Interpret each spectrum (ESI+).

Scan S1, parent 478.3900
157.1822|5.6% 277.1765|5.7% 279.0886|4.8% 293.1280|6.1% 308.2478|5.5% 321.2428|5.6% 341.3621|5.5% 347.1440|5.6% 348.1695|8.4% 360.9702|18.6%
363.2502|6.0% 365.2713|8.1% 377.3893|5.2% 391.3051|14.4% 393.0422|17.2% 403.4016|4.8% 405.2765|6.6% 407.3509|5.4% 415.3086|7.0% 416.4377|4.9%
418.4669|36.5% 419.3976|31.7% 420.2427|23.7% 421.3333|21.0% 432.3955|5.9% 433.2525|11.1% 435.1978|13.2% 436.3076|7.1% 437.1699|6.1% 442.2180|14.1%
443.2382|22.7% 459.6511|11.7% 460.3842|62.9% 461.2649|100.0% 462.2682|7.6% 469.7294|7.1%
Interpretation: Ion formula probably C29H52NO4+. This scan alone may not settle the call. Retention time: 1837 s.

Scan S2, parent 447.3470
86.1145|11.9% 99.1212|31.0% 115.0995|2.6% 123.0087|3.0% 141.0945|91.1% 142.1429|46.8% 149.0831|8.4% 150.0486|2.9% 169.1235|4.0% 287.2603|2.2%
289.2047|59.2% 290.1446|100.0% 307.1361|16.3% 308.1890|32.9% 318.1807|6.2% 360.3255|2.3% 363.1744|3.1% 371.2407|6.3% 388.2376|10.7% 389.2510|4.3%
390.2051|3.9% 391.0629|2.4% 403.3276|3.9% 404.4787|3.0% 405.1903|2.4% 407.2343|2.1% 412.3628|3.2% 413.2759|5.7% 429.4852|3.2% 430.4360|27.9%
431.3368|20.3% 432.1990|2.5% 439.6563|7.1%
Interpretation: Ion formula probably C28H47O4+. This scan alone may not settle the call. Some main peaks are unassigned, so the spectrum may be mixed. Retention time: 1837 s.

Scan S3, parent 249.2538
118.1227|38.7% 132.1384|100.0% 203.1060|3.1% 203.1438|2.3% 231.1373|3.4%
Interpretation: Fragments with one fitting formula: 132.1384 C7H18NO+, 118.1227 C6H16NO+. Retention time: 1838 s.

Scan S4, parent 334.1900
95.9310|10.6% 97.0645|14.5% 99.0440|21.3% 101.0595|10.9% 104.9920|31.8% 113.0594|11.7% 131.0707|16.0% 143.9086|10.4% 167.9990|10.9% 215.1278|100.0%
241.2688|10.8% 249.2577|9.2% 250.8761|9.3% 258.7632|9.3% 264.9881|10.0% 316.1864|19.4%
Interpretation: Fragments with one fitting formula: 131.0707 C6H11O3+, 113.0594 C6H9O2+, 101.0595 C5H9O2+, 99.0440 C5H7O2+, 97.0645 C6H9O+. Retention time: 1840 s.

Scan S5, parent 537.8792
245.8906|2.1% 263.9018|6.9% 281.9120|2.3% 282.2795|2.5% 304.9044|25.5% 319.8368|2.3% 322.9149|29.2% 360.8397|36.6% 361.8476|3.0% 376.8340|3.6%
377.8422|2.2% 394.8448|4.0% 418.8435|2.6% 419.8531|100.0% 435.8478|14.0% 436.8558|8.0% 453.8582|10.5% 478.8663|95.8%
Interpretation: Reads as inorganic or metal-containing ion. (p = 0.80). Retention time: 1844 s.

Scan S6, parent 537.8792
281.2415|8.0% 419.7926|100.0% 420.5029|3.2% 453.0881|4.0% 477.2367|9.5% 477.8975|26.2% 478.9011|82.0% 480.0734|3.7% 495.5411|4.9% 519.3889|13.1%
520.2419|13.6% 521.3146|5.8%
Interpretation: Reads as inorganic or metal-containing ion. This scan alone may not settle the call. (p = 0.78). Retention time: 1845 s.

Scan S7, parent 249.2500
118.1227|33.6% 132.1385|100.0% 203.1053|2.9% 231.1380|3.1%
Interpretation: No confident match or formula. Retention time: 1846 s.

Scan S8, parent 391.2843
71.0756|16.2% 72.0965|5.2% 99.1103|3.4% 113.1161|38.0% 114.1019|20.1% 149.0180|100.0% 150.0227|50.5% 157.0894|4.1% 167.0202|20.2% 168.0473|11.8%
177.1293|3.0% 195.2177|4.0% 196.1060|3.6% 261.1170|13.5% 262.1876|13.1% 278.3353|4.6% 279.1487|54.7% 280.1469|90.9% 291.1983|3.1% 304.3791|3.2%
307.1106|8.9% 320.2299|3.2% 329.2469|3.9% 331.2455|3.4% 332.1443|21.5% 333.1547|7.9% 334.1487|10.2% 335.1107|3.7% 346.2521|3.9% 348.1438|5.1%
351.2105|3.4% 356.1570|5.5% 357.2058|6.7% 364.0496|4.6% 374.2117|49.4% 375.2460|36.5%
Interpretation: Ion formula probably C24H39O4+. This scan alone may not settle the call. Some main peaks are unassigned, so the spectrum may be mixed. Retention time: 1848 s.

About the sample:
Species: Homo sapiens
MS platform: LTQ Velos ETD
Clinical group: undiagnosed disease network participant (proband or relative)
Method: LC-MS/MS lipidomics, positive mode
Material: blood plasma
Dataset: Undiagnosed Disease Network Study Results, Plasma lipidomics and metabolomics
